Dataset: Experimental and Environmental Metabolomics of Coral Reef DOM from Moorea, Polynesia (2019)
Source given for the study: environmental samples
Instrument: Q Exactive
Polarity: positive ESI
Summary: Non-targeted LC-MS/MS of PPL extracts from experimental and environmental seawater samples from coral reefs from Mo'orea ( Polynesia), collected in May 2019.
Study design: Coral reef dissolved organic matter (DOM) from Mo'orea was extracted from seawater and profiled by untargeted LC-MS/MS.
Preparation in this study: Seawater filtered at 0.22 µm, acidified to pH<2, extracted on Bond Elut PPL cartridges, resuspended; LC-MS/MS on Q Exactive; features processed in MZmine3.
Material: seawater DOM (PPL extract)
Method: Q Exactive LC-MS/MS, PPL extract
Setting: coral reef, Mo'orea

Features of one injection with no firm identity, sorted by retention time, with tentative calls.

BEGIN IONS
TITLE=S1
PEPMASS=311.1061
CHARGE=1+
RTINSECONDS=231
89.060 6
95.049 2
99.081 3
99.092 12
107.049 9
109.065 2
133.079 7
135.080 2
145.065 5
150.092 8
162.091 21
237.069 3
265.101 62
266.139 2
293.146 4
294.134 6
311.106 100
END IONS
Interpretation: Ion formula probably C14H19N2O4S+. Estimated probability 0.78.
Peak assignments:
  99.081 C6H11O+
  99.092 C5H11N2+
  107.049 C7H7O+
  133.079 C5H13N2S+
  145.065 C10H9O+
  150.092 C9H12NO+
  162.091 C10H12NO+
  237.069 C11H13N2O2S+ (C3H6O2 lost)
  265.101 C13H17N2O2S+ (CH2O2 lost)
  311.106 precursor

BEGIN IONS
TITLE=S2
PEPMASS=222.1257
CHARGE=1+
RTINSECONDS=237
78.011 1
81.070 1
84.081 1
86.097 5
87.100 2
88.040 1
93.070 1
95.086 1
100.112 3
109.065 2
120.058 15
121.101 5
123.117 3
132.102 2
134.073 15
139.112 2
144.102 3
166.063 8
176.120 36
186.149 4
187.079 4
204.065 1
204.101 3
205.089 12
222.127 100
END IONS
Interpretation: C10H21ClNO2+; most likely C10H20ClNO2 as [M+H]+. No structure assigned. Likely class: Carboxylic acids and derivatives. Estimated probability 0.90.
Peak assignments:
  86.097 C5H12N+
  100.112 C6H14N+
  109.065 C7H9O+
  120.058 C5H11ClN+
  123.117 C9H15+ (CH6ClNO2 lost)
  132.102 C6H14NO2+ (C4H7Cl lost)
  134.073 C6H13ClN+ (C4H8O2 lost)
  139.112 C9H15O+ (CH6ClNO lost)
  144.102 C7H14NO2+ (C3H7Cl lost)
  166.063 C6H13ClNO2+ (C4H8 lost)
  176.120 C9H19ClN+ (CH2O2 lost)
  186.149 C10H20NO2+ (HCl lost)
  222.127 precursor

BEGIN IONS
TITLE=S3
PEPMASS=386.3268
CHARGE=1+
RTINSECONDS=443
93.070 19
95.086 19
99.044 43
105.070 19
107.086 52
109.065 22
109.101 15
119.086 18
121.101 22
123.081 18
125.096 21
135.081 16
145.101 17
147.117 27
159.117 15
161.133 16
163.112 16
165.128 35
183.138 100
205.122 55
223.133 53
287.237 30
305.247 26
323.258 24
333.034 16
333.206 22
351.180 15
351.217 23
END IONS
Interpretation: Formula candidates: C22H44NO4+ (85% of fragment height). If C22H44NO4+: main product ions: 323.258 C20H35O3+, 305.247 C20H33O2+, 287.237 C20H31O+, 205.122 C13H17O2+, 183.138 C11H19O2+, 165.128 C11H17O+, 163.112 C11H15O+, 161.133 C12H17+, 159.117 C12H15+, 147.117 C11H15+, 145.101 C11H13+, 135.081 C9H11O+, 125.096 C8H13O+, 123.081 C8H11O+, 119.086 C9H11+, 109.101 C8H13+, 109.065 C7H9O+, 107.086 C8H11+, 105.070 C8H9+, 99.044 C5H7O2+, 95.086 C7H11+, 93.070 C7H9+.

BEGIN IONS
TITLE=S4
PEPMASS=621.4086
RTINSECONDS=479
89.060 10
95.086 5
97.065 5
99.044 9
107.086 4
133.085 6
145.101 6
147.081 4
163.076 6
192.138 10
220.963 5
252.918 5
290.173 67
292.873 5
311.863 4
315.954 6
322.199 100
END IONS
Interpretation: Formula candidates: C32H58N2NaO8+ (76% of fragment height). Fragments with one fitting formula: 145.101 C11H13+, 99.044 C5H7O2+, 89.060 C4H9O2+.

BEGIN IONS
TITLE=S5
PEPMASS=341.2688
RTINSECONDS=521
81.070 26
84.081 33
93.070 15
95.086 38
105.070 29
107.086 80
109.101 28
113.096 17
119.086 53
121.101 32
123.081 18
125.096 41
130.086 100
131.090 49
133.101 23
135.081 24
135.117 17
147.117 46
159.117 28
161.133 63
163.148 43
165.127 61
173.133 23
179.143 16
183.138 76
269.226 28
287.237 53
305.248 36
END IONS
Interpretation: Losses from the precursor: 2 H2O to 305.248, 3 H2O to 287.237. Fragments with one fitting formula: 165.127 C11H17O+, 163.148 C12H19+, 135.117 C10H15+, 135.081 C9H11O+, 133.101 C10H13+, 130.086 C6H12NO2+, 125.096 C8H13O+, 123.081 C8H11O+, 119.086 C9H11+, 113.096 C7H13O+, 109.101 C8H13+, 107.086 C8H11+, 105.070 C8H9+, 95.086 C7H11+, 93.070 C7H9+, 84.081 C5H10N+, 81.070 C6H9+. Often a marker: 84.081 (lysine or pipecolate immonium); isomers are possible.
